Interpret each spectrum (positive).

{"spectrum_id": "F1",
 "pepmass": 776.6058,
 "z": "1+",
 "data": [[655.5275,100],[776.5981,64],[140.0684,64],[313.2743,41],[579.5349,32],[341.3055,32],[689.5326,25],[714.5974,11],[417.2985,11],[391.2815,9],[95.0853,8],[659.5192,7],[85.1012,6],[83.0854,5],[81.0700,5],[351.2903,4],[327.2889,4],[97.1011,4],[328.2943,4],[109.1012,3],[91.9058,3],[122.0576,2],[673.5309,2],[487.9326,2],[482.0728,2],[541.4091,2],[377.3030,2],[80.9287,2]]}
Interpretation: Low-mass fragments fit 95.0853 C7H11+, 85.1012 C6H13+, 83.0854 C6H11+. Formula: undetermined. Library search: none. Retention time: 13.1 min.

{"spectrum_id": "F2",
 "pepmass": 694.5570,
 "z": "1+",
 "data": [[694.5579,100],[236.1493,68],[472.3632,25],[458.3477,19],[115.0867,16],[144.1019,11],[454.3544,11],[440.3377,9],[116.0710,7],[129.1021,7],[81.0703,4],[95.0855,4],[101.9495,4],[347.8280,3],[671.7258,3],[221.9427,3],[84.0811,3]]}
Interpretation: Low-mass fragments fit 144.1019 C7H14NO2+, 129.1021 C6H13N2O+, 116.0710 C5H10NO2+, 115.0867 C5H11N2O+, 95.0855 C7H11+, 81.0703 C6H9+. Formula: undetermined. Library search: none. Retention time: 13.2 min.

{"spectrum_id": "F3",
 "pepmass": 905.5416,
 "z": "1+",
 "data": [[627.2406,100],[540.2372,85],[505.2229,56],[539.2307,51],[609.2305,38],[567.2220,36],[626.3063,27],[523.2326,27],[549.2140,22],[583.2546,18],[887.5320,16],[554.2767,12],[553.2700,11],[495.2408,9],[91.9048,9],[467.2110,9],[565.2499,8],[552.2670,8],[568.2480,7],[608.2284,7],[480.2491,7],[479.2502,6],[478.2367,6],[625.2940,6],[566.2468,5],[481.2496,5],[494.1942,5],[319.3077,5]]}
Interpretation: C54H73N4O8+; most likely C54H72N4O8 as [M+H]+. No structure assigned. Class: Tetrapyrroles and derivatives. Retention time: 13.2 min.
Fragment ions: 887.5320 C54H71N4O7+ loss of H2O; 625.2940 C37H41N2O7+; 608.2284 C36H34NO8+; 583.2546 C33H35N4O6+; 554.2767 C31H40NO8+; 553.2700 C34H37N2O5+; 549.2140 C32H29N4O5+; 495.2408 C30H31N4O3+; 481.2496 C31H33N2O3+; 480.2491 C27H34N3O5+; 467.2110 C33H27N2O+; 319.3077 C16H39N4O2+

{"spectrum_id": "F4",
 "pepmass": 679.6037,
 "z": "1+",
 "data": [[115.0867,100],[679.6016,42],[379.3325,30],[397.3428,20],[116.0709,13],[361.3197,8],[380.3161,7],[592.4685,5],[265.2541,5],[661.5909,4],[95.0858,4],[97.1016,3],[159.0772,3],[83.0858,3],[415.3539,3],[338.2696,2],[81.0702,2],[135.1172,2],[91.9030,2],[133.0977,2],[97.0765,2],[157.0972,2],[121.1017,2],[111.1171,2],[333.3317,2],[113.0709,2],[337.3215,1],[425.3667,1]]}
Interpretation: Low-mass fragments fit 116.0709 C5H10NO2+, 115.0867 C5H11N2O+. Formula: undetermined. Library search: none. Retention time: 13.5 min.

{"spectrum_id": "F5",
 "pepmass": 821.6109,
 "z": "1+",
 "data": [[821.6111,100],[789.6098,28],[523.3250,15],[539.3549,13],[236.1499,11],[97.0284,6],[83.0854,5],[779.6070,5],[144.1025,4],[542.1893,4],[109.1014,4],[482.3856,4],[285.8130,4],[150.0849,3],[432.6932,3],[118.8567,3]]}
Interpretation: Low-mass fragments fit 144.1025 C7H14NO2+, 109.1014 C8H13+, 97.0284 C5H5O2+, 83.0854 C6H11+. Formula: undetermined. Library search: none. Retention time: 13.6 min.

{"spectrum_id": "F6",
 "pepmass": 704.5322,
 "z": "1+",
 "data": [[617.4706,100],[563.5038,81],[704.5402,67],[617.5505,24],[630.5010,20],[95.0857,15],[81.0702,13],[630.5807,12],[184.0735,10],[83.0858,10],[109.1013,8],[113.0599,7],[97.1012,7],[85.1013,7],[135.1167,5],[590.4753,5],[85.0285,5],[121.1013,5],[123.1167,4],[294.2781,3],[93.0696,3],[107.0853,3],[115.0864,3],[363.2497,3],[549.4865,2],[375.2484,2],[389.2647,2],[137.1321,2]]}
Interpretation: Low-mass fragments fit 135.1167 C10H15+, 113.0599 C6H9O2+, 109.1013 C8H13+, 97.1012 C7H13+, 95.0857 C7H11+, 85.1013 C6H13+, 83.0858 C6H11+, 81.0702 C6H9+. Formula: undetermined. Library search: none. Retention time: 13.7 min.

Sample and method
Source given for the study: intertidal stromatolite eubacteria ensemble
Acquired on: Q Exactive
Preparation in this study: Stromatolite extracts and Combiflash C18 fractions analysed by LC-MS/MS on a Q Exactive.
Material: stromatolite
Setting: intertidal pool
Flag: 7
Data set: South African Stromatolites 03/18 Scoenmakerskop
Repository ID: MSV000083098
